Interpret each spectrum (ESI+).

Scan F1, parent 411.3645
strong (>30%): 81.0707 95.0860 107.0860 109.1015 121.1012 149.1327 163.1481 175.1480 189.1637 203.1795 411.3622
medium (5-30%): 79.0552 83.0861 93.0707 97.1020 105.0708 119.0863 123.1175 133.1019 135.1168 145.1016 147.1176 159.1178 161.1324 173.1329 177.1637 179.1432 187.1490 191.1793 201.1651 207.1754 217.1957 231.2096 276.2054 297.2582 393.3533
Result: Small ions: 173.1329 C13H17+, 163.1481 C12H19+, 161.1324 C12H17+, 149.1327 C11H17+, 147.1176 C11H15+, 145.1016 C11H13+, 135.1168 C10H15+, 133.1019 C10H13+, 123.1175 C9H15+, 121.1012 C9H13+, 119.0863 C9H11+, 109.1015 C8H13+, 107.0860 C8H11+, 95.0860 C7H11+, 83.0861 C6H11+. Tentative formulas, best first: C26H51OS+, score 0.31. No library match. Retention 506 s.

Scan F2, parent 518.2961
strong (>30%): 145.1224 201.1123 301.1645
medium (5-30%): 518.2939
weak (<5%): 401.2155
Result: Ion formula probably C25H44NO10+. Estimated probability 0.65. Retention 542 s.
Possible structures for C25H40O10 [M+NH4]+ (probability): CC(C)C1OC(=O)C(C(C)C)OC(=O)C(C(C)C)OC(=O)C(C(C)C)OC(=O)C(C(C)C)OC1=O (in silico) (0.16) | other (0.84)
Assigned peaks: m/z 518.2939 C25H44NO10+ precursor | m/z 301.1645 C15H25O6+ | m/z 201.1123 C10H17O4+ | m/z 145.1224 C8H17O2+

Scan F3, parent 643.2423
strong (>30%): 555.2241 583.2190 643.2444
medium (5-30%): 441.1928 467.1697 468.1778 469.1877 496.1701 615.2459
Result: Likely formula C34H34N4O9 ([M+H]+, ion C34H35N4O9+). Estimated probability 0.84. Retention 420 s.
Assigned peaks: m/z 643.2444 C34H35N4O9+ precursor | m/z 615.2459 C33H35N4O8+ (CO lost) | m/z 583.2190 C32H31N4O7+ (C2H4O2 lost) | m/z 555.2241 C31H31N4O6+ (C3H4O3 lost) | m/z 468.1778 C24H26N3O7+ (C10H9NO2 lost)

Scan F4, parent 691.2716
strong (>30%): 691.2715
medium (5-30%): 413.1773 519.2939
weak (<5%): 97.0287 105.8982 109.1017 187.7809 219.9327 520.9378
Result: Small ions: 109.1017 C8H13+, 97.0287 C5H5O2+. No confident formula. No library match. Retention 435 s.

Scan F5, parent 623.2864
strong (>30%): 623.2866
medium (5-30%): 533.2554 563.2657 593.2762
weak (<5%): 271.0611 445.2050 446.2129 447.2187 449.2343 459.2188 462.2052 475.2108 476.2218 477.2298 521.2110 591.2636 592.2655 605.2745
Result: Likely formula C36H38N4O6 ([M+H]+, ion C36H39N4O6+). Likely class: Tetrapyrroles and derivatives. Estimated probability 0.89. Retention 468 s.
Assigned peaks: m/z 623.2866 C36H39N4O6+ precursor | m/z 593.2762 C35H37N4O5+ (CH2O lost) | m/z 591.2636 C35H35N4O5+ (CH4O lost) | m/z 563.2657 C34H35N4O4+ (C2H4O2 lost) | m/z 533.2554 C33H33N4O3+ (C3H6O3 lost) | m/z 477.2298 C30H29N4O2+ (C6H10O4 lost) | m/z 446.2129 C31H28NO2+ (C5H11N3O4 lost) | m/z 271.0611 C15H11O5+

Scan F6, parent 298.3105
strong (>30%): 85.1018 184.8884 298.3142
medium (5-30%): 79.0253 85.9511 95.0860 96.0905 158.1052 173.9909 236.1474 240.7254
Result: Composition C19H40NO+; not identified further. Retention 546 s.

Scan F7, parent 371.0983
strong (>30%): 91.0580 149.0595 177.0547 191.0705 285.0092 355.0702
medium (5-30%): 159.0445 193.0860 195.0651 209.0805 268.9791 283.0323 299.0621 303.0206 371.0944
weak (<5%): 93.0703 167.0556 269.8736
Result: Reads as metal adduct ion. Estimated probability 0.59. Retention 478 s.

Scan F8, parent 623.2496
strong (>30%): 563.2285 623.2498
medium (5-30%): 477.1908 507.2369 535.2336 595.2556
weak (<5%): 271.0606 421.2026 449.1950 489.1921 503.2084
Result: Losses from the precursor: CO to 595.2556, C2H4O2 to 563.2285. Tentative formulas, best first: C35H35N4O7+, score 0.09. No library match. Retention 482 s.

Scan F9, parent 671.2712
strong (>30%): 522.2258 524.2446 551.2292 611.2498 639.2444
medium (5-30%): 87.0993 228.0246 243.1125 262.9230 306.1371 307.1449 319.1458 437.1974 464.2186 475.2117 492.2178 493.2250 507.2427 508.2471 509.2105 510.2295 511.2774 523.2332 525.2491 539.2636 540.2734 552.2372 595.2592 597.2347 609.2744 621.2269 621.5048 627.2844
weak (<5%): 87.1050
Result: Ion formula probably C36H39N4O9+. Estimated probability 0.81. Retention 527 s.
Assigned peaks: m/z 639.2444 C35H35N4O8+ (CH4O lost) | m/z 627.2844 C35H39N4O7+ (CO2 lost) | m/z 611.2498 C34H35N4O7+ (C2H4O2 lost) | m/z 609.2744 C35H37N4O6+ (CH2O3 lost) | m/z 597.2347 C33H33N4O7+ (C3H6O2 lost) | m/z 524.2446 C33H34NO5+ (C3H5N3O4 lost) | m/z 523.2332 C30H35O8+ (C6H4N4O lost) | m/z 522.2258 C28H32N3O7+ (C8H7NO2 lost) | m/z 510.2295 C32H32NO5+ (C4H7N3O4 lost) | m/z 492.2178 C32H30NO4+ (C4H9N3O5 lost) | m/z 475.2117 C29H31O6+ (C7H8N4O3 lost) | m/z 464.2186 C26H30N3O5+ | m/z 307.1449 C19H19N2O2+ | m/z 243.1125 C14H15N2O2+

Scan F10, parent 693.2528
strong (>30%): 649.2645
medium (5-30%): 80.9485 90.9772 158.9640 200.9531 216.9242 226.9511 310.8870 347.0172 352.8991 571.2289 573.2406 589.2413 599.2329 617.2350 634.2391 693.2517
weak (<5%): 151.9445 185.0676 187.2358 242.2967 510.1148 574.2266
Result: Ion formula probably C36H38N4NaO9+. Another ion of the same compound would help confirm this. Retention 527 s.

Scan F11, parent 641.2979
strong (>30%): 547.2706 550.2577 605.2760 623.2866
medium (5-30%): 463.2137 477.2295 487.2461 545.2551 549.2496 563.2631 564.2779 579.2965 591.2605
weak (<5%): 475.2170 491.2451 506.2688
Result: Likely formula C36H40N4O7 ([M+H]+, ion C36H41N4O7+). Likely class: Tetrapyrroles and derivatives. Estimated probability 0.85. Retention 453 s.
Assigned peaks: m/z 623.2866 C36H39N4O6+ (H2O lost) | m/z 605.2760 C36H37N4O5+ (2 H2O lost) | m/z 591.2605 C35H35N4O5+ (CH6O2 lost) | m/z 579.2965 C35H39N4O4+ (CH2O3 lost) | m/z 550.2577 C30H36N3O7+ (C6H5N lost) | m/z 549.2496 C33H33N4O4+ (C3H8O3 lost) | m/z 487.2461 C26H35N2O7+ (C10H6N2 lost) | m/z 475.2170 C35H27N2+ (CH14N2O7 lost)

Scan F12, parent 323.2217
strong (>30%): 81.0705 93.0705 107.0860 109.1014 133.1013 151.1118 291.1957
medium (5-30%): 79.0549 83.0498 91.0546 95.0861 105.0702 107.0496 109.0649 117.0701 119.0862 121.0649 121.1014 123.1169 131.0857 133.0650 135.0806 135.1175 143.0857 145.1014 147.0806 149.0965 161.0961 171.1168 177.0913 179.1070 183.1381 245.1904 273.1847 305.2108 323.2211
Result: A weak lead: FA 18:4;O2 methyl ester, C19H30O4, [M+H]+. Estimated probability 0.50. Retention 416 s.
Assigned peaks: m/z 323.2211 C19H31O4+ precursor | m/z 305.2108 C19H29O3+ (H2O lost) | m/z 291.1957 C18H27O3+ (CH4O lost) | m/z 273.1847 C18H25O2+ (CH6O2 lost) | m/z 245.1904 C17H25O+ (C2H6O3 lost) | m/z 183.1381 C11H19O2+ (C8H12O2 lost) | m/z 179.1070 C11H15O2+ (C8H16O2 lost) | m/z 177.0913 C11H13O2+ (C8H18O2 lost) | m/z 171.1168 C13H15+ (C6H16O4 lost) | m/z 161.0961 C11H13O+ (C8H18O3 lost) | m/z 151.1118 C10H15O+ (C9H16O3 lost) | m/z 149.0965 C10H13O+ (C9H18O3 lost) | m/z 147.0806 C10H11O+ (C9H20O3 lost) | m/z 145.1014 C11H13+ (C8H18O4 lost) | m/z 143.0857 C11H11+ (C8H20O4 lost) | m/z 135.1175 C10H15+ (C9H16O4 lost) | m/z 135.0806 C9H11O+ (C10H20O3 lost) | m/z 133.1013 C10H13+ (C9H18O4 lost) | m/z 133.0650 C9H9O+ (C10H22O3 lost) | m/z 131.0857 C10H11+ (C9H20O4 lost) | m/z 123.1169 C9H15+ | m/z 121.1014 C9H13+ | m/z 121.0649 C8H9O+ | m/z 119.0862 C9H11+ | m/z 117.0701 C9H9+ | m/z 109.1014 C8H13+ | m/z 109.0649 C7H9O+ | m/z 107.0860 C8H11+ | m/z 107.0496 C7H7O+ | m/z 105.0702 C8H9+ | m/z 95.0861 C7H11+ | m/z 93.0705 C7H9+ | m/z 91.0546 C7H7+ | m/z 83.0498 C5H7O+ | m/z 81.0705 C6H9+ | m/z 79.0549 C6H7+

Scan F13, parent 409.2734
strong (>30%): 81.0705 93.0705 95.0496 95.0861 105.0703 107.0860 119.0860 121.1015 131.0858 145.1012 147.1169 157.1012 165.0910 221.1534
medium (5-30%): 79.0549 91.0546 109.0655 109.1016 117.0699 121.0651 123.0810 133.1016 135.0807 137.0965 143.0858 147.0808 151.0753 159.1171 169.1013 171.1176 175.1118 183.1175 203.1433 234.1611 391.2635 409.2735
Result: Likely formula C27H36O3 ([M+H]+, ion C27H37O3+). Likely class: Prenol lipids. Estimated probability 0.81. Retention 425 s.
Possible structures for C27H36O3 [M+H]+ (probability): Apo-10'-violaxanthal, CC(C=CC=O)=CC=CC=C(C)C=CC=C(C)C=CC12OC1(C)CC(O)CC2(C)C (0.23) | CC(C=CC=O)=CC=CC=C(C)C=CC=C(C)C1C=C2C(C)(C)CC(O)CC2(C)O1 (in silico) (0.05) | CC(=O)CCCC(C)(C)C(=O)C=CC(C)=CC=CC(C)=CC=CC=C(C)C=CC=O (0.03) | other (0.69)
Assigned peaks: m/z 409.2735 C27H37O3+ precursor | m/z 391.2635 C27H35O2+ (H2O lost) | m/z 234.1611 C15H22O2+• | m/z 221.1534 C14H21O2+ (C13H16O lost) | m/z 203.1433 C14H19O+ | m/z 183.1175 C14H15+ | m/z 175.1118 C12H15O+ | m/z 171.1176 C13H15+ | m/z 169.1013 C13H13+ | m/z 165.0910 C10H13O2+ | m/z 159.1171 C12H15+ | m/z 157.1012 C12H13+ | m/z 151.0753 C9H11O2+ | m/z 147.1169 C11H15+ | m/z 147.0808 C10H11O+ | m/z 145.1012 C11H13+ | m/z 143.0858 C11H11+ | m/z 137.0965 C9H13O+ | m/z 135.0807 C9H11O+ | m/z 133.1016 C10H13+ | m/z 131.0858 C10H11+ | m/z 123.0810 C8H11O+ | m/z 121.1015 C9H13+ | m/z 121.0651 C8H9O+ | m/z 119.0860 C9H11+ | m/z 117.0699 C9H9+ | m/z 109.1016 C8H13+ | m/z 109.0655 C7H9O+ | m/z 107.0860 C8H11+ | m/z 105.0703 C8H9+ | m/z 95.0861 C7H11+ | m/z 95.0496 C6H7O+ | m/z 93.0705 C7H9+ | m/z 91.0546 C7H7+ | m/z 81.0705 C6H9+ | m/z 79.0549 C6H7+

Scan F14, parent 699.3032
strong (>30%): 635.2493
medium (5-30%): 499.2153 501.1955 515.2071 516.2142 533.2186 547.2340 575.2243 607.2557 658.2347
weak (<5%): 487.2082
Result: Likely formula C38H42N4O9 ([M+H]+, ion C38H43N4O9+). Retention 549 s.

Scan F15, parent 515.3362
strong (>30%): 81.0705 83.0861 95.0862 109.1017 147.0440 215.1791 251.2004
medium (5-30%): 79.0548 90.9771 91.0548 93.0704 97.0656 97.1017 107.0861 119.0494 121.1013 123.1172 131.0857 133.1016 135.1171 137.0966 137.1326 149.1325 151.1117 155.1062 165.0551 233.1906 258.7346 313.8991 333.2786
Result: Likely formula C31H46O6 ([M+H]+, ion C31H47O6+). Estimated probability 0.80. Retention 520 s.
Assigned peaks: m/z 333.2786 C22H37O2+ (C9H10O4 lost) | m/z 251.2004 C16H27O2+ | m/z 233.1906 C16H25O+ | m/z 215.1791 C16H23+ | m/z 165.0551 C9H9O3+ | m/z 155.1062 C9H15O2+ | m/z 151.1117 C10H15O+ | m/z 149.1325 C11H17+ | m/z 147.0440 C9H7O2+ | m/z 137.1326 C10H17+ | m/z 137.0966 C9H13O+ | m/z 135.1171 C10H15+ | m/z 133.1016 C10H13+ | m/z 131.0857 C10H11+ | m/z 123.1172 C9H15+ | m/z 121.1013 C9H13+ | m/z 119.0494 C8H7O+ | m/z 109.1017 C8H13+ | m/z 107.0861 C8H11+ | m/z 97.1017 C7H13+ | m/z 97.0656 C6H9O+ | m/z 95.0862 C7H11+ | m/z 93.0704 C7H9+ | m/z 91.0548 C7H7+ | m/z 83.0861 C6H11+ | m/z 81.0705 C6H9+ | m/z 79.0548 C6H7+

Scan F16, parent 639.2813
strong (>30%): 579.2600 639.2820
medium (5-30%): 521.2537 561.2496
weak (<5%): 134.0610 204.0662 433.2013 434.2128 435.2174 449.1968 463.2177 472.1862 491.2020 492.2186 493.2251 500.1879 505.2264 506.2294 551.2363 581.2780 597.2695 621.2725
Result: Likely formula C36H38N4O7 ([M+H]+, ion C36H39N4O7+). Likely class: Tetrapyrroles and derivatives. Estimated probability 0.89. Retention 460 s.
Assigned peaks: m/z 639.2820 C36H39N4O7+ precursor | m/z 621.2725 C36H37N4O6+ (H2O lost) | m/z 581.2780 C34H37N4O5+ (C2H2O2 lost) | m/z 579.2600 C34H35N4O5+ (C2H4O2 lost) | m/z 561.2496 C34H33N4O4+ (C2H6O3 lost) | m/z 506.2294 C28H32N3O6+ (C8H7NO lost) | m/z 500.1879 C33H26NO4+ (C3H13N3O3 lost) | m/z 493.2251 C30H29N4O3+ (C6H10O4 lost) | m/z 492.2186 C32H30NO4+ (C4H9N3O3 lost) | m/z 463.2177 C34H27N2+ (C2H12N2O7 lost) | m/z 435.2174 C27H31O5+ | m/z 434.2128 C30H28NO2+ | m/z 433.2013 C27H29O5+ | m/z 204.0662 C11H10NO3+ | m/z 134.0610 C8H8NO+

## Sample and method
Species: Stachytarpheta cayennensis
Mass spectrometer: Q Exactive
Latitude and longitude as deposited: 21.64 N, 158.06 W
Method: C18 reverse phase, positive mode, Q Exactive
Extract: methanol-water (4:1)
Material: plant
Dataset: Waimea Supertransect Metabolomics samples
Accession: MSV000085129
